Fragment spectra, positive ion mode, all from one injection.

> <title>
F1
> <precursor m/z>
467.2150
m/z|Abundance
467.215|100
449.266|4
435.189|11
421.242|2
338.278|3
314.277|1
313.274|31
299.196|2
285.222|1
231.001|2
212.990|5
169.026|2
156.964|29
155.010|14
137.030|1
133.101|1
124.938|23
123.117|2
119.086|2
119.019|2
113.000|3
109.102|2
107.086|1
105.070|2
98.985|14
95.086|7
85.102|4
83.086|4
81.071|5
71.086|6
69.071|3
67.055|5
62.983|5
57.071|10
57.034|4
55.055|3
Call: Losses from the precursor: CH4O to 435.189. Small ions: 123.117 C9H15+, 119.086 C9H11+, 109.102 C8H13+, 105.070 C8H9+, 95.086 C7H11+. CE 27.5.

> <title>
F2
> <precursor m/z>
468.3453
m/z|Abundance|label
468.345|28|C23H51NO6P+ (precursor)
184.073|15|C5H15NO4P+
125.000|16|C2H6O4P+
104.107|100|C5H14NO+
98.985|3|
86.097|25|C5H12N+
71.074|4|
60.082|12|C3H10N+
Call: Probably LPC O-15:0, C23H50NO6P, as [M+H]+. CE 27.5.

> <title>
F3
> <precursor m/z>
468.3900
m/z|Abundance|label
452.367|4|
451.363|38|C24H51O7+ (NH3 lost)
450.268|3|
314.277|14|
313.273|2|
301.274|4|
283.175|34|C12H27O7+ (C12H27N lost)
257.247|8|C16H33O2+
239.149|4|C10H23O6+
221.139|2|
213.221|2|
195.122|4|C8H19O5+
177.112|20|
169.195|5|C12H25+
155.010|6|
151.097|2|
133.086|59|
130.086|2|
117.091|3|
113.133|3|
111.117|4|
99.117|7|C7H15+
98.985|5|
97.102|5|C7H13+
95.086|3|
89.060|100|
87.045|3|
85.102|30|C6H13+
83.086|3|
81.071|4|
73.066|4|C4H9O+
71.086|41|C5H11+
69.071|6|C5H9+
67.055|3|
57.071|58|C4H9+
55.055|4|
Call: [M+NH4]+ of C24H50O7; a weak lead is Hexaethylene glycol monododecyl ether, CCCCCCCCCCCCOCCOCCOCCOCCOCCOCCO or something close to it. Class: Organooxygen compounds. CE 27.5.
Possible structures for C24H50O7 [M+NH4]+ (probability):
  0.56 Hexaethylene glycol monododecyl ether, CCCCCCCCCCCCOCCOCCOCCOCCOCCOCCO
  0.44 not listed

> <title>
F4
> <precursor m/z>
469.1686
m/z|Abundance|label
469.168|100|C20H30NaO11+ (precursor)
439.158|2|C19H28NaO10+ (CH2O lost)
438.151|2|C19H27NaO10+•
409.170|1|C17H29O11+ (C3HNa lost)
275.089|2|C13H16NaO5+ (C7H14O6 lost)
259.079|3|C9H16NaO7+
243.085|1|
233.076|1|
232.071|20|C11H13NaO4+•
217.047|2|C10H10NaO4+
203.053|1|C6H12NaO6+
202.043|1|
201.037|2|C6H10NaO6+
185.042|5|C6H10NaO5+
167.033|1|
157.048|1|C5H10NaO4+
126.029|1|
113.021|4|C3H6NaO3+
112.013|2|
96.019|1|
95.011|3|C3H4NaO2+
84.019|1|
83.011|1|C2H4NaO2+
66.008|1|
Call: [M+Na]+ of C20H30O11; a weak lead is COc1cc(C=CCO)cc(OC)c1OC(CO)COC1OC(CO)C(O)C(O)C1O or something close to it. CE 27.5.
Possible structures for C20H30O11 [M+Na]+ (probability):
  0.64 COc1cc(C=CCO)cc(OC)c1OC(CO)COC1OC(CO)C(O)C(O)C1O
  0.36 not listed

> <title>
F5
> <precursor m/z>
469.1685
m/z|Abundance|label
469.167|100|C20H30NaO11+ (precursor)
439.155|2|
259.079|2|C9H16NaO7+
232.071|15|C11H13NaO4+•
209.027|2|C4H10NaO8+
201.038|2|C6H10NaO6+
185.041|5|C6H10NaO5+
113.021|2|C3H6NaO3+
95.010|2|C3H4NaO2+
87.039|2|
Call: [M+Na]+ of C20H30O11; a weak lead is COc1cc(C=CCO)cc(OC)c1OC(CO)COC1OC(CO)C(O)C(O)C1O or something close to it. Class: Organooxygen compounds. CE 27.5.
Possible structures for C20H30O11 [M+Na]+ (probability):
  0.62 COc1cc(C=CCO)cc(OC)c1OC(CO)COC1OC(CO)C(O)C(O)C1O
  0.38 not listed

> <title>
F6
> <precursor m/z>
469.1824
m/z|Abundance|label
433.161|5|C21H25N2O8+ (2 H2O lost)
325.139|17|C15H21N2O6+ (C6H8O4 lost)
308.133|2|
307.129|70|C15H19N2O5+ (C6H10O5 lost)
289.119|4|C15H17N2O4+ (C6H12O6 lost)
192.085|2|
191.082|100|C10H11N2O2+
175.087|5|C10H11N2O+
173.071|9|C10H9N2O+
147.092|4|
145.076|5|C9H9N2+
118.065|3|
109.029|3|
99.045|5|C5H7O2+
81.034|8|C5H5O+
71.050|8|C4H7O+
69.034|10|C4H5O+
55.019|2|
53.039|2|
Call: Best ion formula, uncertain: C21H29N2O10+. CE 27.5.

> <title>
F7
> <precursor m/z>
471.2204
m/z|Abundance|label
471.220|100|C21H36NaO10+ (precursor)
339.177|2|
335.095|9|C11H20NaO10+ (C10H16 lost)
333.079|3|C11H18NaO10+ (C10H18 lost)
317.083|1|
275.073|1|C9H16NaO8+ (C12H20O2 lost)
274.152|1|
203.053|1|C6H12NaO6+
201.038|1|C6H10NaO6+
165.074|3|
164.071|8|
162.064|1|
161.059|1|C10H9O2+
137.060|1|C8H9O2+
128.107|1|
81.070|1|C6H9+
69.071|1|C5H9+
Call: Ion C21H36NaO10+, likely [M+Na]+ of C21H36O10; structure open. CE 27.5.
Possible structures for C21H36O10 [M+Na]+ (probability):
  0.08 C=CC(C)(CCC=C(C)C)OC1OC(COC2OC(CO)C(O)C2O)C(O)C(O)C1O
  0.08 CC(C)=CCCC(C)=CCOC1OC(CO)C(O)C(O)C1OC1OC(CO)C(O)C1O
  0.05 Linalyl beta-vicianoside, C=CC(C)(CCC=C(C)C)OC1OC(COC2OCC(O)C(O)C2O)C(O)C(O)C1O
  0.79 not listed

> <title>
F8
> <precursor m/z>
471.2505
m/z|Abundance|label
471.251|100|C22H41NaO7P+ (precursor)
408.386|1|
359.255|5|
337.274|15|C21H37O3+ (CH4NaO4P lost)
203.979|1|
159.100|2|
134.982|45|CH5NaO4P+
133.101|2|
129.839|1|
123.117|1|
121.102|2|
109.102|4|C8H13+
107.086|2|C8H11+
105.070|2|
95.086|10|C7H11+
93.071|5|C7H9+
91.055|4|C7H7+
83.086|4|C6H11+
81.071|14|C6H9+
79.055|5|C6H7+
69.071|10|C5H9+
67.055|14|C5H7+
57.034|4|C3H5O+
55.055|6|C4H7+
50.015|1|
Call: [M+Na]+ of C22H41O7P; a weak lead is CCCCCC=CCC=CCCCCCCCC(=O)OCC(O)COP(=O)(O)OC or something close to it. Class: Glycerophospholipids. CE 27.5.
Possible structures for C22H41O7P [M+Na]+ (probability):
  0.57 CCCCCC=CCC=CCCCCCCCC(=O)OCC(O)COP(=O)(O)OC
  0.04 CCCCCC=CCC=CCCCCCCCC(=O)OC(CO)COP(=O)(O)OC (in silico)
  0.39 not listed

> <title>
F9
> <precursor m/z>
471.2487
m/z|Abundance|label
471.248|79|C22H41NaO7P+ (precursor)
359.255|14|C21H36NaO3+ (CH5O4P lost)
337.274|37|C21H37O3+ (CH4NaO4P lost)
176.008|2|
134.982|100|CH5NaO4P+
133.101|3|
123.117|2|
121.101|3|
119.086|3|
109.102|7|C8H13+
107.086|5|C8H11+
105.070|5|C8H9+
97.102|3|
97.065|2|
95.086|20|C7H11+
93.071|8|C7H9+
91.055|5|C7H7+
83.086|6|C6H11+
81.071|25|C6H9+
79.055|7|C6H7+
69.071|17|C5H9+
67.055|26|C5H7+
57.071|2|
57.034|6|C3H5O+
55.055|13|C4H7+
Call: [M+Na]+ of C22H41O7P; a weak lead is CCCCCC=CCC=CCCCCCCCC(=O)OCC(O)COP(=O)(O)OC or something close to it. CE 27.5.
Possible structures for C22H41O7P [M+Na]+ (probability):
  0.57 CCCCCC=CCC=CCCCCCCCC(=O)OCC(O)COP(=O)(O)OC
  0.04 CCCCCC=CCC=CCCCCCCCC(=O)OC(CO)COP(=O)(O)OC (in silico)
  0.39 not listed

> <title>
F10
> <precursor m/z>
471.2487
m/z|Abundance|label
471.248|100|C22H41NaO7P+ (precursor)
453.238|3|C22H39NaO6P+ (H2O lost)
439.223|2|C21H37NaO6P+ (CH4O lost)
377.266|2|C21H38NaO4+ (CH3O3P lost)
359.256|1|C21H36NaO3+ (CH5O4P lost)
337.273|5|
271.234|1|
209.037|1|
209.020|3|C4H11NaO6P+
176.993|1|C3H7NaO5P+
161.133|1|C12H17+
147.117|1|C11H15+
135.117|1|C10H15+
134.982|17|CH5NaO4P+
133.102|1|C10H13+
131.085|1|C10H11+
129.835|1|
123.117|1|C9H15+
121.101|1|C9H13+
119.086|1|C9H11+
109.102|2|C8H13+
107.086|2|C8H11+
105.071|1|C8H9+
95.086|6|C7H11+
93.071|2|C7H9+
91.055|2|C7H7+
87.969|1|
83.086|3|C6H11+
83.050|1|
81.071|8|C6H9+
79.055|2|C6H7+
69.071|4|C5H9+
67.055|9|C5H7+
57.071|1|
57.034|2|C3H5O+
55.055|3|C4H7+
Call: [M+Na]+ of C22H41O7P; a weak lead is CCCCCC=CCC=CCCCCCCCC(=O)OCC(O)COP(=O)(O)OC or something close to it. Class: Glycerophospholipids. CE 27.5.
Possible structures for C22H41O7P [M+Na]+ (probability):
  0.56 CCCCCC=CCC=CCCCCCCCC(=O)OCC(O)COP(=O)(O)OC
  0.04 CCCCCC=CCC=CCCCCCCCC(=O)OC(CO)COP(=O)(O)OC (in silico)
  0.40 not listed

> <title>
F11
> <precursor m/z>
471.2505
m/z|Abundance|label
471.251|100|C22H41NaO7P+ (precursor)
408.386|1|
359.255|5|
337.274|15|C21H37O3+ (CH4NaO4P lost)
203.979|1|
159.100|2|
134.982|45|CH5NaO4P+
133.101|2|
129.839|1|
123.117|1|
121.102|2|
109.102|4|C8H13+
107.086|2|C8H11+
105.070|2|
95.086|10|C7H11+
93.071|5|C7H9+
91.055|4|C7H7+
83.086|4|C6H11+
81.071|14|C6H9+
79.055|5|C6H7+
69.071|10|C5H9+
67.055|14|C5H7+
57.034|4|C3H5O+
55.055|6|C4H7+
50.015|1|
Call: [M+Na]+ of C22H41O7P; a weak lead is CCCCCC=CCC=CCCCCCCCC(=O)OCC(O)COP(=O)(O)OC or something close to it. Class: Glycerophospholipids. CE 27.5.
Possible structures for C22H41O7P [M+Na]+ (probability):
  0.57 CCCCCC=CCC=CCCCCCCCC(=O)OCC(O)COP(=O)(O)OC
  0.04 CCCCCC=CCC=CCCCCCCCC(=O)OC(CO)COP(=O)(O)OC (in silico)
  0.39 not listed

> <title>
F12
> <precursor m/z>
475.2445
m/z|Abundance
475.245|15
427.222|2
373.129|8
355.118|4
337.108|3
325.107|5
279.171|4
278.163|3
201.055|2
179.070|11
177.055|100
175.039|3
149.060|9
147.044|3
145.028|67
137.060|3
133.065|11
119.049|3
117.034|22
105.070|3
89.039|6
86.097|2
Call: Small ions: 89.039 C7H5+. Ranked ion formulas (unconfirmed): C25H35N2O7+, score 0.32. CE 27.5.

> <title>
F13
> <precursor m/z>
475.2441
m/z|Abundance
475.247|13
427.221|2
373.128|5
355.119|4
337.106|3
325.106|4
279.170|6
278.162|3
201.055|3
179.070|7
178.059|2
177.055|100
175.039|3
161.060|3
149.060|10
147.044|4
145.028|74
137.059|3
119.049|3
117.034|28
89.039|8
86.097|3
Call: Small ions: 89.039 C7H5+. Ranked ion formulas (unconfirmed): C25H35N2O7+, score 0.47. CE 27.5.

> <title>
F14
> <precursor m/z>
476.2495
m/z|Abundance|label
309.228|4|C15H33O6+ (C7H5NO4 lost)
253.180|4|
211.169|100|C13H23O2+
193.159|76|C13H21O+
175.148|46|C13H19+
149.133|9|C11H17+
135.117|21|C10H15+
133.101|28|C10H13+
127.039|10|C6H7O3+
123.117|9|C9H15+
123.081|8|C8H11O+
121.101|6|C9H13+
119.086|11|C9H11+
109.101|8|C8H13+
109.065|15|C7H9O+
109.029|5|C6H5O2+
107.086|10|C8H11+
105.071|5|C8H9+
105.019|11|C3H5O4+
97.065|14|C6H9O+
97.029|7|C5H5O2+
95.086|11|C7H11+
95.050|3|
93.071|6|C7H9+
91.055|5|C7H7+
87.008|9|C3H3O3+
85.029|24|C4H5O2+
83.086|6|C6H11+
81.071|9|C6H9+
81.034|5|C5H5O+
79.055|4|
71.050|5|C4H7O+
69.071|11|C5H9+
69.034|10|C4H5O+
67.055|4|C5H7+
55.019|3|
Call: [M+NH4]+ of C22H34O10; a weak lead is CC1=CC(=O)CC(C)(C)C1CCC(C)OC1OC(COC(=O)CC(=O)O)C(O)C(O)C1O or something close to it. CE 27.5.
Possible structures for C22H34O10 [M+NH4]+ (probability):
  0.35 CC1=CC(=O)CC(C)(C)C1CCC(C)OC1OC(COC(=O)CC(=O)O)C(O)C(O)C1O
  0.65 not listed

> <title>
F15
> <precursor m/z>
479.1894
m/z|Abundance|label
479.189|100|C22H32NaO10+ (precursor)
435.199|15|C21H32NaO8+ (CO2 lost)
393.188|3|C19H30NaO7+ (C3H2O3 lost)
318.071|2|
317.066|62|
302.041|5|
290.056|1|
289.053|49|C9H14NaO9+ (C13H18O lost)
285.041|1|
274.049|2|
273.038|1|
271.043|1|
245.064|5|C8H14NaO7+
231.136|2|
229.050|2|
203.053|2|
173.133|2|
153.018|4|C7H5O4+
121.101|2|
107.086|2|
97.029|3|C5H5O2+
86.097|4|
85.065|2|
85.029|8|C4H5O2+
69.034|3|C4H5O+
Call: Best ion formula, uncertain: C22H32NaO10+. The call may need more than this one scan. CE 27.5.
Possible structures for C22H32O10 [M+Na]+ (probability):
  0.14 CC1=CC(=O)CC(C)(C)C1C=CC(C)OC1OC(COC(=O)CC(=O)O)C(O)C(O)C1O (in silico)
  0.86 not listed

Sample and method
Source given for the study: Sagittaria trifolia
Acquired on: Q Exactive
Dataset: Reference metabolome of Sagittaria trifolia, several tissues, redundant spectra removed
